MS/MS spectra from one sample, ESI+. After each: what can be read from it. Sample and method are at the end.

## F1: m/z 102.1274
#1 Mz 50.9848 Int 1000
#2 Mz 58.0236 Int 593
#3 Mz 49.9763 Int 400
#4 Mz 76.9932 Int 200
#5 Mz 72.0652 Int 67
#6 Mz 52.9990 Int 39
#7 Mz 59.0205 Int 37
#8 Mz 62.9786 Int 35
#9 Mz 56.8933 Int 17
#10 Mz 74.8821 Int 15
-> Best ion formula, uncertain: C6H16N+. Some main peaks are unassigned, so the spectrum may be mixed. Observed at 3.2 min.

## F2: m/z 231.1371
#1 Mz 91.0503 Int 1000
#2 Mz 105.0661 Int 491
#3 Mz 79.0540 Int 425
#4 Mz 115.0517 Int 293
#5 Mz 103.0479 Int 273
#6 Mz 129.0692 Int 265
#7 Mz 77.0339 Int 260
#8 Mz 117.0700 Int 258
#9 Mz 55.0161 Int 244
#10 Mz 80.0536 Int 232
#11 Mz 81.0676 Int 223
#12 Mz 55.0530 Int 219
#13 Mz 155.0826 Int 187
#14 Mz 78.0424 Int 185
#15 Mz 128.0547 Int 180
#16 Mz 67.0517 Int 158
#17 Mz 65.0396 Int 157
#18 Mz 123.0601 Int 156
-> Ion formula C15H19O2+; adduct and structure open. Some main peaks are unassigned, so the spectrum may be mixed. Observed at 3.3 min.

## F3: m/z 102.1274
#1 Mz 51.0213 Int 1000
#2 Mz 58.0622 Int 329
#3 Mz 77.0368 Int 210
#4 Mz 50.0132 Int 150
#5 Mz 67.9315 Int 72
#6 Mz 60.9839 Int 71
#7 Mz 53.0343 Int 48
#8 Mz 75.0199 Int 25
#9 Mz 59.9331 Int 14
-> Ion formula C6H16N+; adduct and structure open. A better scan would help confirm this. Some main peaks are unassigned, so the spectrum may be mixed. Observed at 3.3 min.

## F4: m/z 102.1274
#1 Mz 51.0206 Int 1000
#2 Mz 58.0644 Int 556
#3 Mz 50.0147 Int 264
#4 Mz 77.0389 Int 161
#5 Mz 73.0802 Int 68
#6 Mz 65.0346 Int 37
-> Ion formula C6H16N+; adduct and structure open. A better scan would help confirm this. Some main peaks are unassigned, so the spectrum may be mixed. Observed at 3.1 min.

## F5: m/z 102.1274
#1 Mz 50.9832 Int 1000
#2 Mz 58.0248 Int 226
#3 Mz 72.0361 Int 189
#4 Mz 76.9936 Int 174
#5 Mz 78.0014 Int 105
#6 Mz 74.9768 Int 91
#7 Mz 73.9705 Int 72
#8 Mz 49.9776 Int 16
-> Best ion formula, uncertain: C6H16N+. Some main peaks are unassigned, so the spectrum may be mixed. Observed at 3.3 min.

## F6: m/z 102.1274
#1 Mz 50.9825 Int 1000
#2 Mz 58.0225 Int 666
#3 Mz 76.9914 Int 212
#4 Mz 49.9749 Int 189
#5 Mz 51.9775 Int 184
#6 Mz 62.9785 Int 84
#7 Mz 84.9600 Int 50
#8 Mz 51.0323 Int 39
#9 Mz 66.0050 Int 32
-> Best ion formula, uncertain: C6H16N+. Some main peaks are unassigned, so the spectrum may be mixed. Observed at 3.1 min.

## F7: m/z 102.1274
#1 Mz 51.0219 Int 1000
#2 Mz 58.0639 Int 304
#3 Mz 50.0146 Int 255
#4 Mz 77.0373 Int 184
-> C6H16N+; most likely C6H15N as [M+H]+. No structure assigned. Observed at 3.2 min.

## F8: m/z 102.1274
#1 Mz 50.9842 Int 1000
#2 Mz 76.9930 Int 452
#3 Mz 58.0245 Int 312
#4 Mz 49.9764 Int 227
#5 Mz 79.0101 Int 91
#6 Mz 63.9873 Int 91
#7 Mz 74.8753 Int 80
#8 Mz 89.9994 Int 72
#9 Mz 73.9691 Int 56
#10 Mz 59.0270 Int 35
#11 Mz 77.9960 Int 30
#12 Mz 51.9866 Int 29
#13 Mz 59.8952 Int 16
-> Best ion formula, uncertain: C6H16N+. Some main peaks are unassigned, so the spectrum may be mixed. Observed at 3.2 min.

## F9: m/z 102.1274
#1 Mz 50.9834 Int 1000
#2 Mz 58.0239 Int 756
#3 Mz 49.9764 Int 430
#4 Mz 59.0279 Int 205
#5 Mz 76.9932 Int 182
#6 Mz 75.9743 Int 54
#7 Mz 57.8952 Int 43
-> Best ion formula, uncertain: C6H16N+. Some main peaks are unassigned, so the spectrum may be mixed. Observed at 3.3 min.

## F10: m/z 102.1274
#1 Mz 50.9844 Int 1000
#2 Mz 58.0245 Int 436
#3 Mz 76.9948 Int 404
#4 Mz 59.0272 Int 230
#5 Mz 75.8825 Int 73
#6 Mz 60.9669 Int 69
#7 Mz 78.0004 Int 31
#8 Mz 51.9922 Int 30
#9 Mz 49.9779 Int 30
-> Best ion formula, uncertain: C6H16N+. Some main peaks are unassigned, so the spectrum may be mixed. Observed at 3.3 min.

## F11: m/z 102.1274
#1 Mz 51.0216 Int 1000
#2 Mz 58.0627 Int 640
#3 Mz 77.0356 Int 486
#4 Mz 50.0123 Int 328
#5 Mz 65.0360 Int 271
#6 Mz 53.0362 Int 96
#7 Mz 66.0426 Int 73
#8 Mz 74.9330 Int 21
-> Ion formula C6H16N+; adduct and structure open. A better scan would help confirm this. Some main peaks are unassigned, so the spectrum may be mixed. Observed at 3.2 min.

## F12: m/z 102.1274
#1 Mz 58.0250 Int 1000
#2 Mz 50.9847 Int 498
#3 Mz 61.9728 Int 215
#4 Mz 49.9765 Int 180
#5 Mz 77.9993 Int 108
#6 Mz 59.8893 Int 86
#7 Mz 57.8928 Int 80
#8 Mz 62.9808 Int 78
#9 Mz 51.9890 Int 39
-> Best ion formula, uncertain: C6H16N+. Some main peaks are unassigned, so the spectrum may be mixed. Observed at 3.1 min.

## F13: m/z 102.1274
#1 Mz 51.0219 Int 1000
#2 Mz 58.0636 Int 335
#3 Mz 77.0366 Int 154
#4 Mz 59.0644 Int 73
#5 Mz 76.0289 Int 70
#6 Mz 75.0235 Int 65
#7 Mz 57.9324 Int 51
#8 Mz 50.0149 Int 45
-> C6H16N+; most likely C6H15N as [M+H]+. No structure assigned. Observed at 3.2 min.

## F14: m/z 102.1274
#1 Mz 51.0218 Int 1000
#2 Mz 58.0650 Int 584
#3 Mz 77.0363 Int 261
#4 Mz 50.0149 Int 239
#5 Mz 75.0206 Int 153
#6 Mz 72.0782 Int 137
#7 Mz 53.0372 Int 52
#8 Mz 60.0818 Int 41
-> C6H16N+; most likely C6H15N as [M+H]+. No structure assigned. Observed at 3.2 min.

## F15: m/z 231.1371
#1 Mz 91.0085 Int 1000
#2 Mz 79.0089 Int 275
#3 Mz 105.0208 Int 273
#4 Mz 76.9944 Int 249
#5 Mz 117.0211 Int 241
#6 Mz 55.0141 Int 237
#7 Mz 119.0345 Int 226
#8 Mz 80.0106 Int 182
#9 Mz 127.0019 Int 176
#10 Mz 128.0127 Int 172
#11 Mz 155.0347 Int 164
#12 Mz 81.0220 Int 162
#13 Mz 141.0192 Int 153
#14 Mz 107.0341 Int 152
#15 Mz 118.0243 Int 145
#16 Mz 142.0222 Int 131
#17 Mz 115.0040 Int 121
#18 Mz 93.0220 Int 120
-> Ion formula C15H19O2+; adduct and structure open. A better scan would help confirm this. Some main peaks are unassigned, so the spectrum may be mixed. Observed at 3.2 min.

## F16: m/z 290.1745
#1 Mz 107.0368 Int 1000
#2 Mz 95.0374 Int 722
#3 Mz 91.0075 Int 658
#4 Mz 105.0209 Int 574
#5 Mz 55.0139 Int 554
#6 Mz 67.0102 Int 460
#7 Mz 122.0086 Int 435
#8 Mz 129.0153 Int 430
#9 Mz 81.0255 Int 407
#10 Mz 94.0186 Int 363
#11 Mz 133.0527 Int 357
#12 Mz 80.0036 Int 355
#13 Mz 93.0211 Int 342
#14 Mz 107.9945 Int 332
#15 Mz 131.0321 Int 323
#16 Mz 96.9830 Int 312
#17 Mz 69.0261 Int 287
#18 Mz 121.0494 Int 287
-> Best ion formula, uncertain: C17H24NO3+. Some main peaks are unassigned, so the spectrum may be mixed. Observed at 3.3 min.

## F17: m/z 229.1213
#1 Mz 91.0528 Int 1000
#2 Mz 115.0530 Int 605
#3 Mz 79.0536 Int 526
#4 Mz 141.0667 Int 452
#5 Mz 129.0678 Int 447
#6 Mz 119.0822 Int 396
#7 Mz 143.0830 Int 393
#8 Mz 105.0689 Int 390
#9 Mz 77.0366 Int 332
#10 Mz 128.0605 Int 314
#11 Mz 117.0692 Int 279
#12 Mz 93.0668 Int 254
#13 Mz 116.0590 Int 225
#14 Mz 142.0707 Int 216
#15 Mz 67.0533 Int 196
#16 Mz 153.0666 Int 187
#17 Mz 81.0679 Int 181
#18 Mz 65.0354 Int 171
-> Ion formula C15H17O2+; adduct and structure open. A better scan would help confirm this. Some main peaks are unassigned, so the spectrum may be mixed. Observed at 3.2 min.

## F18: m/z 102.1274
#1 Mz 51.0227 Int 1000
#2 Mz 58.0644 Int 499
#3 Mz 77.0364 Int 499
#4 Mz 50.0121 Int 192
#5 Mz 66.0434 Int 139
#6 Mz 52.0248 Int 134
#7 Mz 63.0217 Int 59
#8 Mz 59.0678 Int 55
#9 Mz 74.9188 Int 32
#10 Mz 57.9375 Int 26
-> Ion formula C6H16N+; adduct and structure open. A better scan would help confirm this. Observed at 3.2 min.

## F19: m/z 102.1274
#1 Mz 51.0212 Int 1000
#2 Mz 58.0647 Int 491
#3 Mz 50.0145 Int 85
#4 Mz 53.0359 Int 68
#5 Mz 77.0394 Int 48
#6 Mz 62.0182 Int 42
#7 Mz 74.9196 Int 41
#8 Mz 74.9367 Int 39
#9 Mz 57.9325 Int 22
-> Ion formula C6H16N+; adduct and structure open. A better scan would help confirm this. Some main peaks are unassigned, so the spectrum may be mixed. Observed at 3.1 min.

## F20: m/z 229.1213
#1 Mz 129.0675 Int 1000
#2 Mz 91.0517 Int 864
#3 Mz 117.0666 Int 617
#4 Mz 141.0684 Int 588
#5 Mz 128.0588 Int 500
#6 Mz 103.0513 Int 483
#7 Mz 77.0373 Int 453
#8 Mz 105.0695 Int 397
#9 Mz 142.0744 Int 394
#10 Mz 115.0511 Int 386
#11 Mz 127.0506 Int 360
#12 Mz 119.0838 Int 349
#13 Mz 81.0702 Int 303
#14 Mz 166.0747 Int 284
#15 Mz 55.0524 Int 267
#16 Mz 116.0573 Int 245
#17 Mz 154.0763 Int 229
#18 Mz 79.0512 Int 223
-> Best ion formula, uncertain: C15H17O2+. Some main peaks are unassigned, so the spectrum may be mixed. Observed at 3.2 min.

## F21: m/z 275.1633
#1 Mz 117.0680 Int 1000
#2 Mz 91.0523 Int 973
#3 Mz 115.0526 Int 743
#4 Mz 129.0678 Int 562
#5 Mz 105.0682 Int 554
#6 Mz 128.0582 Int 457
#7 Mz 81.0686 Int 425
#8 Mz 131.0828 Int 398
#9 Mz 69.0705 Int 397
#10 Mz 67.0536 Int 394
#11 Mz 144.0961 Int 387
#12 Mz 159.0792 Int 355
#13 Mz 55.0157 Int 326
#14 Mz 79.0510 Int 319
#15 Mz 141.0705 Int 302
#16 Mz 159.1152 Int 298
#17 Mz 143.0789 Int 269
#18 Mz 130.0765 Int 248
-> Low-mass fragments fit 141.0705 C11H9+, 69.0705 C5H9+. Observed at 3.2 min.

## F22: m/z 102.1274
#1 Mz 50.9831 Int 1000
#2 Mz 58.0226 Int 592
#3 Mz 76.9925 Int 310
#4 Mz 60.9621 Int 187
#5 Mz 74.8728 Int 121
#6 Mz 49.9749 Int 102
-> Best ion formula, uncertain: C6H16N+. Some main peaks are unassigned, so the spectrum may be mixed. Observed at 3.2 min.

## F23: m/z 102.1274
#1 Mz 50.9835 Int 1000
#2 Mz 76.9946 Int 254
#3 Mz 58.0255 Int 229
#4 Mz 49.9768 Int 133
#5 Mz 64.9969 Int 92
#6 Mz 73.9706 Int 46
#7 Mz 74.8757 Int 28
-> Best ion formula, uncertain: C6H16N+. Some main peaks are unassigned, so the spectrum may be mixed. Observed at 3.2 min.

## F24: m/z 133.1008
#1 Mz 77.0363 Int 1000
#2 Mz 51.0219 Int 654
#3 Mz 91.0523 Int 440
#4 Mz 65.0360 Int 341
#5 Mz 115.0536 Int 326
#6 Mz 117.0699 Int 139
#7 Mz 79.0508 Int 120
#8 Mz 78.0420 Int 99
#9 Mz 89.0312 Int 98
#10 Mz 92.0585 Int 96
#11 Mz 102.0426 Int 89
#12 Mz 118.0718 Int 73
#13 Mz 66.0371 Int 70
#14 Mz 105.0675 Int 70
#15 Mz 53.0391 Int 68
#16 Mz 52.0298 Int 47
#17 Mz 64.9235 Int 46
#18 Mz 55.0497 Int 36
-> Best ion formula, uncertain: C10H13+. This spectrum alone may not be enough to confirm it. Some main peaks are unassigned, so the spectrum may be mixed. Observed at 3.2 min.

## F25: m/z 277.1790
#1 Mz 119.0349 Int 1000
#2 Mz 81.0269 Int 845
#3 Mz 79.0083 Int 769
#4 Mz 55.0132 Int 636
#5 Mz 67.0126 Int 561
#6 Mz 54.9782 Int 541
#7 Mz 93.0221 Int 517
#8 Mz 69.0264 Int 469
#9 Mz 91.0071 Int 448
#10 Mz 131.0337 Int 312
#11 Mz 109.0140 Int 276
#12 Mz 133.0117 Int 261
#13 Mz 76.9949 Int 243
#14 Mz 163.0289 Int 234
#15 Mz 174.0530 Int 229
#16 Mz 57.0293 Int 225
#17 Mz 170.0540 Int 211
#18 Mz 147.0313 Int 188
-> Ion formula C17H25O3+; adduct and structure open. A better scan would help confirm this. Some main peaks are unassigned, so the spectrum may be mixed. Observed at 3.3 min.

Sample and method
Species named by the depositors: Marine sponges, algae and tunicates
Study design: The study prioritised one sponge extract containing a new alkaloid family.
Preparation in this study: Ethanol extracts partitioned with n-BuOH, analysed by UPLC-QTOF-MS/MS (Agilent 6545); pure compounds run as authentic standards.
Extract: n-BuOH partition of EtOH extract
Material: marine sponge n-BuOH extract
Method: UPLC-QTOF MS/MS, Agilent 6545
Data set: Marine Specimens Lab
